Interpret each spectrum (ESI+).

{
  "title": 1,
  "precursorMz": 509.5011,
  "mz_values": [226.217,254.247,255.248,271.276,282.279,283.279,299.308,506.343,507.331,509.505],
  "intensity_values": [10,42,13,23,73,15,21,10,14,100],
  "annotation": ["C14H28NO+","C16H32NO+","","","C18H36NO+","","","","","C32H65N2O2+ precursor"]
}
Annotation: Best ion formula, uncertain: C32H65N2O2+. This scan alone may not settle the call. Retention time: 9.7 min.
Structure candidates for C32H64N2O2 [M+H]+, most likely first: N-[2-(tetradecanoylamino)ethyl]hexadecanamide, CCCCCCCCCCCCCCCC(=O)NCCNC(=O)CCCCCCCCCCCCC (11%); N-[4-(tetradecanoylamino)butyl]tetradecanamide, CCCCCCCCCCCCCC(=O)NCCCCNC(=O)CCCCCCCCCCCCC (3%); other (86%)

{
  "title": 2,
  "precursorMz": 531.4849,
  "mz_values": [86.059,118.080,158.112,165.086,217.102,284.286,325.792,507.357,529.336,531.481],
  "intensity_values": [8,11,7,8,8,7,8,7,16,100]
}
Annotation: Best ion formula, uncertain: C32H64N2NaO2+. This ion alone may not settle the call. Retention time: 9.7 min.

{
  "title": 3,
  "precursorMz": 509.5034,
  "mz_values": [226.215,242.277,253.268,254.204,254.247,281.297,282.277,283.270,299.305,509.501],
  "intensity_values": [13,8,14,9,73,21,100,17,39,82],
  "annotation": ["C14H28NO+","","","","C16H32NO+","","C18H36NO+","","C18H39N2O+","C32H65N2O2+ precursor"]
}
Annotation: Best ion formula, uncertain: C32H65N2O2+. This scan alone may not settle the call. Retention time: 9.7 min.
Structure candidates for C32H64N2O2 [M+H]+, most likely first: N-[2-(tetradecanoylamino)ethyl]hexadecanamide, CCCCCCCCCCCCCCCC(=O)NCCNC(=O)CCCCCCCCCCCCC (11%); N-[4-(tetradecanoylamino)butyl]tetradecanamide, CCCCCCCCCCCCCC(=O)NCCCCNC(=O)CCCCCCCCCCCCC (3%); other (86%)

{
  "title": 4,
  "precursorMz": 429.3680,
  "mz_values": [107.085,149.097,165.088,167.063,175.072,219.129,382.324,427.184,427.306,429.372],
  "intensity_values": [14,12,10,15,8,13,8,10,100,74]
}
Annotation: Low-mass fragments fit 149.097 C10H13O+, 107.085 C8H11+. Retention time: 9.7 min.

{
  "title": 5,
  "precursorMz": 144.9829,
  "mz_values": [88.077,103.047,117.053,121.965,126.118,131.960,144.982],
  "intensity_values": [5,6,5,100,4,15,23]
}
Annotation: Best ion formula, uncertain: C5H2N2NaS+. Much of the strong signal is not assigned to this ion. Retention time: 9.7 min.

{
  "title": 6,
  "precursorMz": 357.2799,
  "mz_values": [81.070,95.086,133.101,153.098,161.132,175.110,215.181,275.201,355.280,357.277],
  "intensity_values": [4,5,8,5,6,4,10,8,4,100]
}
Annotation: Composition C24H37O2+; not identified further. This scan alone may not settle the call. Retention time: 9.7 min.

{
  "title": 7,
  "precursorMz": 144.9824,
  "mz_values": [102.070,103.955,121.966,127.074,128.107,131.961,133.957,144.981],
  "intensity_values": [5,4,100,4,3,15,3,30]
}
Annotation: Best ion formula, uncertain: C5H2N2NaS+. This scan alone may not settle the call. Much of the strong signal is not assigned to this ion. Retention time: 9.7 min.

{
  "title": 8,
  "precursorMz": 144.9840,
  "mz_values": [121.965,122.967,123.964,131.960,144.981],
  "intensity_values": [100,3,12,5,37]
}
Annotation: Best ion formula, uncertain: C5H2N2NaS+. This scan alone may not settle the call. Much of the strong signal is not assigned to this ion. Retention time: 9.8 min.

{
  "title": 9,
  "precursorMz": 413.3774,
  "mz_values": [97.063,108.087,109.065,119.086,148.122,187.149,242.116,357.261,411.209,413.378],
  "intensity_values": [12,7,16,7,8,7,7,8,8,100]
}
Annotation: Best ion formula, uncertain: C29H49O+. Retention time: 9.9 min.

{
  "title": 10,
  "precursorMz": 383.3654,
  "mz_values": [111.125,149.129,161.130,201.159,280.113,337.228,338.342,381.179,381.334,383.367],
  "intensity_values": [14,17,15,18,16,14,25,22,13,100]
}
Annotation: Best ion formula, uncertain: C28H47+. This scan alone may not settle the call. Retention time: 9.9 min.

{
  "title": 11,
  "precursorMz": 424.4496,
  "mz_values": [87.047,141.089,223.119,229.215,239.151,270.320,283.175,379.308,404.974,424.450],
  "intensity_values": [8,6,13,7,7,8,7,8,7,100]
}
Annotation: Best ion formula, uncertain: C28H58NO+. This scan alone may not settle the call. Retention time: 9.9 min.

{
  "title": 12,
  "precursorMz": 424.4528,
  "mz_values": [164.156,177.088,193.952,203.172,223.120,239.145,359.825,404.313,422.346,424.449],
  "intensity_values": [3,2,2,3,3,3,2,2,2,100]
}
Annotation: Best ion formula, uncertain: C28H58NO+. This scan alone may not settle the call. Retention time: 9.9 min.

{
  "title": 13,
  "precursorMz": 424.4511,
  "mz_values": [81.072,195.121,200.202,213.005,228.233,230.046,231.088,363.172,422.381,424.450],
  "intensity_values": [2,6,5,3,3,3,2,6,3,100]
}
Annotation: Best ion formula, uncertain: C28H58NO+. This scan alone may not settle the call. Retention time: 10.0 min.

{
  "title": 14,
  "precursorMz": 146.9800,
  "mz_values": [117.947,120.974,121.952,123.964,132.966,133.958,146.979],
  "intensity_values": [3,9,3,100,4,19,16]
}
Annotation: Reads as inorganic or metal-containing ion. Retention time: 10.1 min.

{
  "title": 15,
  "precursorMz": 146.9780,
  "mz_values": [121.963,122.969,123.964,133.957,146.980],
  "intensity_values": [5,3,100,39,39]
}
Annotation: Reads as inorganic or metal-containing ion. Retention time: 10.2 min.

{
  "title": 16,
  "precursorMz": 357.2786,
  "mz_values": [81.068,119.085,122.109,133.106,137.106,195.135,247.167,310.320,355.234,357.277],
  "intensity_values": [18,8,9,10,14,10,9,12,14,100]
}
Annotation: Composition C24H37O2+; not identified further. This scan alone may not settle the call. Retention time: 10.2 min.

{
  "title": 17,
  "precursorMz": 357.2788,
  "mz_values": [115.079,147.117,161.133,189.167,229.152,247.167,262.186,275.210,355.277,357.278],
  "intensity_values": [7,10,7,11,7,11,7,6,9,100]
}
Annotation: Best ion formula, uncertain: C24H37O2+. Retention time: 10.2 min.

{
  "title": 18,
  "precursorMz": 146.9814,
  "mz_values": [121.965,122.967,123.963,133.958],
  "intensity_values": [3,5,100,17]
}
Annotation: Reads as inorganic or metal-containing ion. Retention time: 10.3 min.

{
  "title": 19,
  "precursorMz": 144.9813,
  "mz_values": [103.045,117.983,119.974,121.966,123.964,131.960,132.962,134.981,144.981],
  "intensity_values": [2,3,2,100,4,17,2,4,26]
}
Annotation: Reads as inorganic or metal-containing ion. Retention time: 10.3 min.

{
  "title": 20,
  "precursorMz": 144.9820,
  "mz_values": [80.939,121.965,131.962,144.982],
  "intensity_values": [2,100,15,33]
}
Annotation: Reads as inorganic or metal-containing ion. Retention time: 10.4 min.

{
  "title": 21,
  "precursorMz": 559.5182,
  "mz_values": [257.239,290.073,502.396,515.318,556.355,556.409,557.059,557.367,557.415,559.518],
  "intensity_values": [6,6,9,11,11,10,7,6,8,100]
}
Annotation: Best ion formula, uncertain: C34H68N2NaO2+. This ion alone may not settle the call. Retention time: 10.4 min.

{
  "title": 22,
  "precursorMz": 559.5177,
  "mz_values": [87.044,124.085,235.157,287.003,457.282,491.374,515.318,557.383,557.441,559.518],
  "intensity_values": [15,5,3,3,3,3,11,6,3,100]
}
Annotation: Best ion formula, uncertain: C34H68N2NaO2+. This ion alone may not settle the call. Retention time: 10.4 min.

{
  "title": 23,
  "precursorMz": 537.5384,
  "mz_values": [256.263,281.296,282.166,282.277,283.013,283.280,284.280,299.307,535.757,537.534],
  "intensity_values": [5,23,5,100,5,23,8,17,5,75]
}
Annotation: Composition C34H69N2O2+; not identified further. This scan alone may not settle the call. Retention time: 10.4 min.

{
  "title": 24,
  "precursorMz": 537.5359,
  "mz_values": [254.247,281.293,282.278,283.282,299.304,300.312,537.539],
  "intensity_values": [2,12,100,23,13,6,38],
  "annotation": ["","C18H37N2+","C18H36NO+","","C18H39N2O+","","C34H69N2O2+ precursor"]
}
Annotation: Tentatively N-[2-(hexadecanoylamino)ethyl]hexadecanamide, CCCCCCCCCCCCCCCC(=O)NCCNC(=O)CCCCCCCCCCCCCCC or a related isomer (C34H68N2O2, [M+H]+). Class: Fatty Acyls. Retention time: 10.4 min.
Structure candidates for C34H68N2O2 [M+H]+, most likely first: N-[2-(hexadecanoylamino)ethyl]hexadecanamide, CCCCCCCCCCCCCCCC(=O)NCCNC(=O)CCCCCCCCCCCCCCC (68%); other (32%)

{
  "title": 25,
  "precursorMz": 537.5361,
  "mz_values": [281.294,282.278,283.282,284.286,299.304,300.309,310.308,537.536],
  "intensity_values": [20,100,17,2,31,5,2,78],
  "annotation": ["C18H37N2+","C18H36NO+","","","C18H39N2O+","","","C34H69N2O2+ precursor"]
}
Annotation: Tentatively N-[2-(hexadecanoylamino)ethyl]hexadecanamide, CCCCCCCCCCCCCCCC(=O)NCCNC(=O)CCCCCCCCCCCCCCC or a related isomer (C34H68N2O2, [M+H]+). Class: Fatty Acyls. Retention time: 10.4 min.
Structure candidates for C34H68N2O2 [M+H]+, most likely first: N-[2-(hexadecanoylamino)ethyl]hexadecanamide, CCCCCCCCCCCCCCCC(=O)NCCNC(=O)CCCCCCCCCCCCCCC (68%); other (32%)

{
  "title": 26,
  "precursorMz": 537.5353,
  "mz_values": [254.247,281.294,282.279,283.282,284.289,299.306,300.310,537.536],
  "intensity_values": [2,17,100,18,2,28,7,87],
  "annotation": ["","C18H37N2+","C18H36NO+","","","C18H39N2O+","","C34H69N2O2+ precursor"]
}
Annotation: Tentatively N-[2-(hexadecanoylamino)ethyl]hexadecanamide, CCCCCCCCCCCCCCCC(=O)NCCNC(=O)CCCCCCCCCCCCCCC or a related isomer (C34H68N2O2, [M+H]+). Class: Fatty Acyls. Retention time: 10.5 min.
Structure candidates for C34H68N2O2 [M+H]+, most likely first: N-[2-(hexadecanoylamino)ethyl]hexadecanamide, CCCCCCCCCCCCCCCC(=O)NCCNC(=O)CCCCCCCCCCCCCCC (68%); other (32%)

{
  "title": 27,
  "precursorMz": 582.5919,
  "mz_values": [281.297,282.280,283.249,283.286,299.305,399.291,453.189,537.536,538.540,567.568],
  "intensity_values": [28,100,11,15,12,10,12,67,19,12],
  "annotation": ["","C18H36NO+","","","C18H39N2O+","","","C34H69N2O2+ (C2H7N lost)","",""]
}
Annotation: Tentatively N-[2-(hexadecanoylamino)ethyl]octadecanamide, CCCCCCCCCCCCCCCCCC(=O)NCCNC(=O)CCCCCCCCCCCCCCC or a related isomer (C36H72N2O2, [M+NH4]+). Retention time: 10.5 min.
Structure candidates for C36H72N2O2 [M+NH4]+, most likely first: N-[2-(hexadecanoylamino)ethyl]octadecanamide, CCCCCCCCCCCCCCCCCC(=O)NCCNC(=O)CCCCCCCCCCCCCCC (70%); other (30%)

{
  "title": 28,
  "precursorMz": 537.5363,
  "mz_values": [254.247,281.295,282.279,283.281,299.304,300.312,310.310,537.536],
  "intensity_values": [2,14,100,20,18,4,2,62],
  "annotation": ["","C18H37N2+","C18H36NO+","","C18H39N2O+","","","C34H69N2O2+ precursor"]
}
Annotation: Tentatively N-[2-(hexadecanoylamino)ethyl]hexadecanamide, CCCCCCCCCCCCCCCC(=O)NCCNC(=O)CCCCCCCCCCCCCCC or a related isomer (C34H68N2O2, [M+H]+). Class: Fatty Acyls. Retention time: 10.5 min.
Structure candidates for C34H68N2O2 [M+H]+, most likely first: N-[2-(hexadecanoylamino)ethyl]hexadecanamide, CCCCCCCCCCCCCCCC(=O)NCCNC(=O)CCCCCCCCCCCCCCC (68%); other (32%)

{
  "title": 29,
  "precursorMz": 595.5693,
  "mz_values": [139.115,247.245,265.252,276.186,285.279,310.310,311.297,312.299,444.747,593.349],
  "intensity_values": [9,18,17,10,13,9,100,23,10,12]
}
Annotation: Best ion formula, uncertain: C38H75O4+. Retention time: 10.5 min.

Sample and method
Organism: Homo sapiens
Acquired on: maXis impact HD
Study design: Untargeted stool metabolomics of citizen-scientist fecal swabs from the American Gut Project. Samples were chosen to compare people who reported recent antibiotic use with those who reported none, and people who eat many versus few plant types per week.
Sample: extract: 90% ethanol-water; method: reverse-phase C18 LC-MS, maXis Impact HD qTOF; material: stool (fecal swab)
Project: American Gut Phase 1 - Metabolomics
Keywords: human, stool, fecal, metabolome
MassIVE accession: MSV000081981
